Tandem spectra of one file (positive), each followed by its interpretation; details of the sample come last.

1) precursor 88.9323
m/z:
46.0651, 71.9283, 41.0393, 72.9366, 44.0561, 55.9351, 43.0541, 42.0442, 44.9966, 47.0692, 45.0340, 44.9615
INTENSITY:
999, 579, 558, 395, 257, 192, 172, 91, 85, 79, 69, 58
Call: Probably not a sample metabolite as such: iron adduct ion, FeHO2+. (p = 0.97).

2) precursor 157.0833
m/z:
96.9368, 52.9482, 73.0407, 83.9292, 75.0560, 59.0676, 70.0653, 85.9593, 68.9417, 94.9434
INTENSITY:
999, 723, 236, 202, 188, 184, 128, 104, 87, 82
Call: Likely inorganic or metal-containing ion. (p = 0.80).

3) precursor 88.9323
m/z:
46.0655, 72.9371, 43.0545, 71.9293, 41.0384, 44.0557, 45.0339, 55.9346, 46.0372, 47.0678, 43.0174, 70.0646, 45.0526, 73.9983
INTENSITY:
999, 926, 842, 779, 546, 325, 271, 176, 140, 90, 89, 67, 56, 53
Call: Probably not a sample metabolite as such: iron adduct ion, FeHO2+. (p = 0.97).

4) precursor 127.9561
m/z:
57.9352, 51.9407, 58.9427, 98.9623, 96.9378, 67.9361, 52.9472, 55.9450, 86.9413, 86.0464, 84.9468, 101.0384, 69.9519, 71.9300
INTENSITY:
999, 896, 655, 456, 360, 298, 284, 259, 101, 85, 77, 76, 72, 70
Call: Likely inorganic or metal-containing ion. (p = 0.80).

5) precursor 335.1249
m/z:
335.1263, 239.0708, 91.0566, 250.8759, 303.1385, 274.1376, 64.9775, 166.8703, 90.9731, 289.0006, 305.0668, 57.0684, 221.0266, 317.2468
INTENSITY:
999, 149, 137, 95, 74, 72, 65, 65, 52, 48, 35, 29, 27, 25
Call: C19H20NaO4+; most likely C19H20O4 as [M+Na]+. No structure assigned.

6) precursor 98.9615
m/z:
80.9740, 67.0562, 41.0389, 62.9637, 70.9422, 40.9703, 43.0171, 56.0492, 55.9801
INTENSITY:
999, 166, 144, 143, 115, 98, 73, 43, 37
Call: Likely inorganic or metal-containing ion. (p = 0.80).

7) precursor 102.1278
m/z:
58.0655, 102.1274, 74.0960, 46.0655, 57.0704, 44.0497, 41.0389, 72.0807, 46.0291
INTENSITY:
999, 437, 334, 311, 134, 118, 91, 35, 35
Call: [M+H]+ of C6H15N, probably Triethylamine, CCN(CC)CC. (p = 0.80).
Possible structures for C6H15N [M+H]+ (probability): 0.80 Triethylamine, CCN(CC)CC; 0.20 none of these

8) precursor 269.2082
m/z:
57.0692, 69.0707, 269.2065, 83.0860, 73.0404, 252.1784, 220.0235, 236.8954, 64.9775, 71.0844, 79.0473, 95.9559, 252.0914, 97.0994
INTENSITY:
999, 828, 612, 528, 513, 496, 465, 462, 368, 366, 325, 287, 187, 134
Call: Low-mass fragments fit 71.0844 C5H11+, 69.0707 C5H9+, 57.0692 C4H9+.

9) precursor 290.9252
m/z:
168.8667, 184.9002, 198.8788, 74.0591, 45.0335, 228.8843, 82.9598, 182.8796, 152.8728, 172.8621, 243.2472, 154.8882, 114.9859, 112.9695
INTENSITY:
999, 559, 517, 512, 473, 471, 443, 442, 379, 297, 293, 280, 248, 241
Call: Low-mass fragments fit 74.0591 C3H8NO+, 45.0335 C2H5O+.

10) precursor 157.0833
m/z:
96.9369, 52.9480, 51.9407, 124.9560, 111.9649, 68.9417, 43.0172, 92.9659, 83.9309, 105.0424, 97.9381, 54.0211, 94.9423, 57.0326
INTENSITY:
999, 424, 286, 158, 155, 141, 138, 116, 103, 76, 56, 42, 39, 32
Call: Likely inorganic or metal-containing ion. (p = 0.80).

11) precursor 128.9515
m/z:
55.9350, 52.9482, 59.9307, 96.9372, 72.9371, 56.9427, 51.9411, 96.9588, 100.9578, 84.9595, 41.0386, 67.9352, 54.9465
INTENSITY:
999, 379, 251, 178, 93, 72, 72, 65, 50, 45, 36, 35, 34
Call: Likely inorganic or metal-containing ion. (p = 0.80).

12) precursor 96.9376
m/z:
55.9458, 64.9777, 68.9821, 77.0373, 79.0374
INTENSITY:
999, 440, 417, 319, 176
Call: Likely inorganic or metal-containing ion. (p = 0.80).

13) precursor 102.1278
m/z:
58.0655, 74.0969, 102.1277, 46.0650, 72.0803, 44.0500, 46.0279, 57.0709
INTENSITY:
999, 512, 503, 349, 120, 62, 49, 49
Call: [M+H]+ of C6H15N, probably Triethylamine, CCN(CC)CC. (p = 0.80).
Possible structures for C6H15N [M+H]+ (probability): 0.80 Triethylamine, CCN(CC)CC; 0.20 none of these

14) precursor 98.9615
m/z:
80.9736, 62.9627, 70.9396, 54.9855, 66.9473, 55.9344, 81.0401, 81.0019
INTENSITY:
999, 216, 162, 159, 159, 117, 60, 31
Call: Likely inorganic or metal-containing ion. (p = 0.80).

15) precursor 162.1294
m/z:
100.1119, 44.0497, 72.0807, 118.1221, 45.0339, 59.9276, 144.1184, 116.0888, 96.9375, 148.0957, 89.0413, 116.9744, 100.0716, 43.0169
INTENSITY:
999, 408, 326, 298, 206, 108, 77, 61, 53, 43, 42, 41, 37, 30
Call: Low-mass fragments fit 100.1119 C6H14N+, 72.0807 C4H10N+, 44.0497 C2H6N+.

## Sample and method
Organism: Homo sapiens
Instrument: 6545 Q-TOF LC/MS
Project: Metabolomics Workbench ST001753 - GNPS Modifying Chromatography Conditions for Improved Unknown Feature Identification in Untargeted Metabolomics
